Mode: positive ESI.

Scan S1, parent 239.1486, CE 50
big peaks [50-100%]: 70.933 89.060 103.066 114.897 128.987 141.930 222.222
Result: Tentative composition C10H23O6+. Some main peaks are unassigned, so the spectrum may be mixed. Observed at 8.9 min.

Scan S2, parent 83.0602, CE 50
big peaks [50-100%]: 42.034 [C2H4N+ (loss of C2H3N)]
mid-size peaks [10-50%]: 83.060 [precursor]
small peaks [0-10%]: 41.409 45.915 72.732
Result: The ion is C4H7N2+. This scan alone may not settle the call. Observed at 8.9 min.

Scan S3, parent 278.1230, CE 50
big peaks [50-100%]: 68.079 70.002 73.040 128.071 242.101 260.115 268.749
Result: Tentative composition C11H20NO7+. Observed at 8.9 min.

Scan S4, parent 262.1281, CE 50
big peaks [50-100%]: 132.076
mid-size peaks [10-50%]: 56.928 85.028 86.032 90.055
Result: The ion is C11H20NO6+. This scan alone may not settle the call. Some main peaks are unassigned, so the spectrum may be mixed. Observed at 8.9 min.

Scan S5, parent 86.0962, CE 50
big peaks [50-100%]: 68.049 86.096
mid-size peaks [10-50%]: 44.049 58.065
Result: C5H12N+; most likely C5H11N as [M+H]+. No structure assigned. The spectrum may be mixed. Observed at 8.9 min.

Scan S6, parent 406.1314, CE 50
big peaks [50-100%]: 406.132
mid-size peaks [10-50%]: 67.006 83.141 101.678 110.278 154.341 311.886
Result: The ion is C14H25NNaO11+. This scan alone may not settle the call. Observed at 8.9 min.

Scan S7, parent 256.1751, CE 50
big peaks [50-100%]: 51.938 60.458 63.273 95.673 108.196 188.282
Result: Tentative composition C10H26NO6+. This ion alone may not settle the call. Some main peaks are unassigned, so the spectrum may be mixed. Observed at 8.9 min.

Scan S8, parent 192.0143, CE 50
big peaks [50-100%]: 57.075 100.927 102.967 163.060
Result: Tentative composition C4H8KN3NaO2+. This ion alone may not settle the call. Some main peaks are unassigned, so the spectrum may be mixed. Observed at 8.9 min.

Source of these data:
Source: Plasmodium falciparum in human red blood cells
Acquired on: Thermo Orbitrap Exploris 240
Dose: 41 µM
Health: infected
Time: 12 h
Strain: PfD7-GFP
Material: red blood cells
Sample: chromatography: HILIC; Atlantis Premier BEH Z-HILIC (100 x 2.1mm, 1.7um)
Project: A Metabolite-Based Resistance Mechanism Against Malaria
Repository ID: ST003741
